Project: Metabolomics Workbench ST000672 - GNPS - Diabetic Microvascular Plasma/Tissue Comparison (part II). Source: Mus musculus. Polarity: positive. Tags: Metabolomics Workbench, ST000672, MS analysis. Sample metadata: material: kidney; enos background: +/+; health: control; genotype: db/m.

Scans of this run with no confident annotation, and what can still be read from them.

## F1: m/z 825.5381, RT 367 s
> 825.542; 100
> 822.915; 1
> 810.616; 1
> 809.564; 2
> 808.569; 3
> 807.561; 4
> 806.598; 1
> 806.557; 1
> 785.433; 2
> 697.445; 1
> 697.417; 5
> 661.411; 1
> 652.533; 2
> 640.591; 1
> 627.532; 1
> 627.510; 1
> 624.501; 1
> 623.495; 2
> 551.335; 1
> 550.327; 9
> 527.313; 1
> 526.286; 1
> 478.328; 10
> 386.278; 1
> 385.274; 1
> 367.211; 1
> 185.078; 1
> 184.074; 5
Likely the lipid PS 38:6 (C44H74NO10P, [M+NH4]+).
Fragment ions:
367.211: C20H31O6+
385.274: C25H37O3+
478.328: C24H49NO6P+
697.417: C36H62N2O9P+
697.445: C38H66O9P+
825.542: C44H78N2O10P+ (precursor)

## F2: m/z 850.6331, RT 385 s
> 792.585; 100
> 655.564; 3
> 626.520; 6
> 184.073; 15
Tentative composition C47H90NNaO8P+. Another ion of the same compound would help confirm this.
Fragment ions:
792.585: C44H84NNaO7P+ (C3H6O lost)

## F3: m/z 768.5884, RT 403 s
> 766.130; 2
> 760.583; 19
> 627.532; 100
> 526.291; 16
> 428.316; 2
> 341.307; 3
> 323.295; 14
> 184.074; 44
C44H83NO7P+; most likely C44H82NO7P as [M+H]+. No structure assigned.
Fragment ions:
323.295: C21H39O2+
627.532: C41H71O4+

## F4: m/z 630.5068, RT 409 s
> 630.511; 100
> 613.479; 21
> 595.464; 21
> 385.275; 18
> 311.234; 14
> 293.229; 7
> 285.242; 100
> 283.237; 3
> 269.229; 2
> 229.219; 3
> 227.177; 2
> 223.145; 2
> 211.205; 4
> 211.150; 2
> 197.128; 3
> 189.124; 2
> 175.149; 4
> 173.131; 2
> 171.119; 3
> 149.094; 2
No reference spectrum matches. No confident formula.

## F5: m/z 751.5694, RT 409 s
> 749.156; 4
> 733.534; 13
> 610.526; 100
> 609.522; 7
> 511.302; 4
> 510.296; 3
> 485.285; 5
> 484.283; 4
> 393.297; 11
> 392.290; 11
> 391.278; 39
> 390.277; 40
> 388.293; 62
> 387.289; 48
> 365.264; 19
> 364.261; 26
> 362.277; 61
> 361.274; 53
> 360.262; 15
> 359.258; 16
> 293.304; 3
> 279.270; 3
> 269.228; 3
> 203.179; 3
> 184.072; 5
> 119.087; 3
Tentative composition C41H81N2NaO6P+. The call may need more than this one scan.

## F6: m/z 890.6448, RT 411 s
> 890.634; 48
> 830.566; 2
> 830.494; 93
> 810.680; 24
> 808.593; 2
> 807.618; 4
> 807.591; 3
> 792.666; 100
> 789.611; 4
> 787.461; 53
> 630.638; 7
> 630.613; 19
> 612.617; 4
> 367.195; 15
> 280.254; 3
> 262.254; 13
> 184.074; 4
Tentative composition C48H93NO11P+.

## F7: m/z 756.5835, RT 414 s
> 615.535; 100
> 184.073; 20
Tentative composition C43H83NO7P+. Class: Glycerophospholipids.
Fragment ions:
615.535: C40H71O4+

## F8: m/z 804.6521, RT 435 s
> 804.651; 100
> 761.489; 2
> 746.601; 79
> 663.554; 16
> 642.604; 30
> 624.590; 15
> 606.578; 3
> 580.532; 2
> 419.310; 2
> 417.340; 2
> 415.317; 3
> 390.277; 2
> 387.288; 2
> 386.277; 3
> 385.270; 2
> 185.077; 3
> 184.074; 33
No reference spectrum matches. No confident formula. Losses from the precursor: C6H10O5 to 642.604, C6H12O6 to 624.590.

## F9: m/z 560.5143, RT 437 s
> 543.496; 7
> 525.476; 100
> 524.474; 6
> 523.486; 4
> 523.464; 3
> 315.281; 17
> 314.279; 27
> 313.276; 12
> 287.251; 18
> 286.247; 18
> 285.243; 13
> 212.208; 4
Tentative composition C33H68NO5+. Class: Glycerolipids. The selected precursor is its M+2 isotope peak.

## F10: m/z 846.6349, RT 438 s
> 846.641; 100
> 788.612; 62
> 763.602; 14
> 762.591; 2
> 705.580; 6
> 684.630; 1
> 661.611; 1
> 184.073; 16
Likely the lipid PC O-42:7 (C50H88NO7P, [M+H]+). This scan alone may not settle the call.
Fragment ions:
763.602: C46H84O6P+ (C4H5NO lost)
788.612: C48H85O6P+•
846.641: C50H89NO7P+ (precursor)

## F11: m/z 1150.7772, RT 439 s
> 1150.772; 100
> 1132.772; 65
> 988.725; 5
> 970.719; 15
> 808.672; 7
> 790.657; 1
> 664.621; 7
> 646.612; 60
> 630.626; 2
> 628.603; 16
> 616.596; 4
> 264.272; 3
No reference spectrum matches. No confident formula. Losses from the precursor: H2O to 1132.772, C6H12O6 to 970.719.

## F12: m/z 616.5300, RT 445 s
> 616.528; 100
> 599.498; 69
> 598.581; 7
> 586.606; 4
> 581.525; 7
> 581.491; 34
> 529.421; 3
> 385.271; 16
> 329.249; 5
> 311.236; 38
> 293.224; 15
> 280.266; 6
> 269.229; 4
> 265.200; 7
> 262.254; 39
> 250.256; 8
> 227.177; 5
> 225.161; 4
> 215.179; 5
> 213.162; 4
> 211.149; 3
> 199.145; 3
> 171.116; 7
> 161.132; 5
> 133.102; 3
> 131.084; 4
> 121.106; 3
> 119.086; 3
The ion is C39H70NO4+.

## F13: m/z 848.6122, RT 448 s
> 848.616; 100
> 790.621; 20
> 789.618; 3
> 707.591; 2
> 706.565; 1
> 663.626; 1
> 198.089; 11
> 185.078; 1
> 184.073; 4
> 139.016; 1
Tentative composition C49H87NO8P+.
Fragment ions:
198.089: C6H17NO4P+
789.618: C48H86O6P+ (CHNO2 lost)
848.616: C49H87NO8P+ (precursor)

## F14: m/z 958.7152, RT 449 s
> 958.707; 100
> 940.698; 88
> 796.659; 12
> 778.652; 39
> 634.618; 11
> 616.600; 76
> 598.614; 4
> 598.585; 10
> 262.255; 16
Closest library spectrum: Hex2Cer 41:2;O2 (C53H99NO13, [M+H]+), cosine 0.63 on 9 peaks; too weak to name it. No confident formula. Losses from the precursor: C6H12O6 to 778.652.

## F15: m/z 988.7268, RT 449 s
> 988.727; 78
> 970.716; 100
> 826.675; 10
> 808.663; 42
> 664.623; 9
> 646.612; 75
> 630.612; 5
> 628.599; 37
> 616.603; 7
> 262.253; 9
A weak lead: Hex2Cer 42:2;O3, C54H101NO14, [M+H]+.
Fragment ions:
262.253: C18H32N+
616.603: C41H78NO2+
646.612: C42H80NO3+
664.623: C42H82NO4+
826.675: C48H92NO9+
970.716: C54H100NO13+ (H2O lost)
988.727: C54H102NO14+ (precursor)
